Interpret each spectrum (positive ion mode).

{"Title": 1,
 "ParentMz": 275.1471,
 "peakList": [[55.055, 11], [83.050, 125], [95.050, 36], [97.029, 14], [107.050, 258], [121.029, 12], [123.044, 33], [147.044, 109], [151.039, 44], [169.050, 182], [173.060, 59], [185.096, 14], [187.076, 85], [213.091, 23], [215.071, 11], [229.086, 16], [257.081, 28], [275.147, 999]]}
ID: Best ion formula, uncertain: C11H24NaO6+. This ion alone may not settle the call. It comes off at 1.2 min.

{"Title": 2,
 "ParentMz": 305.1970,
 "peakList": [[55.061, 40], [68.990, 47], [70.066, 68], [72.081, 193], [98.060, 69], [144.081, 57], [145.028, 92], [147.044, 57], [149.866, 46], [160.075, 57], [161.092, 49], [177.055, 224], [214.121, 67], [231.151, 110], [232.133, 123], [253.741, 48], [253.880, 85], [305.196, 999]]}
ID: Formula candidates: C16H25N4O2+, score 0.63. If right, neutral C16H24N4O2, [M+H]+. Under C16H25N4O2+: assigned ions: 231.151 C14H19N2O+, 147.044 C9H7O2+, 145.028 C9H5O2+, 144.081 C10H10N+, 98.060 C5H8NO+, 72.081 C4H10N+, 70.066 C4H8N+. It comes off at 1.2 min.

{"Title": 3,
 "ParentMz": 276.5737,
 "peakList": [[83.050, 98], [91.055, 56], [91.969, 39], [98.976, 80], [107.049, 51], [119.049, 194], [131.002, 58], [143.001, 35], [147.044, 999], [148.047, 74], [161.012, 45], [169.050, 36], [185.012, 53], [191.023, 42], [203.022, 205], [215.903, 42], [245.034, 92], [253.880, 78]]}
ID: Unknown. It comes off at 1.2 min.

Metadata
Source: Solanum tuberosum
Mass spectrometer: Orbitrap
Study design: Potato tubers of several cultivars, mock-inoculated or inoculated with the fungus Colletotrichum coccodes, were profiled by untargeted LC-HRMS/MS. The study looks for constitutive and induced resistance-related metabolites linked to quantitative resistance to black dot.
Extract: methanol with 1% acetic acid
Material: tuber skin (periderm)
Keywords: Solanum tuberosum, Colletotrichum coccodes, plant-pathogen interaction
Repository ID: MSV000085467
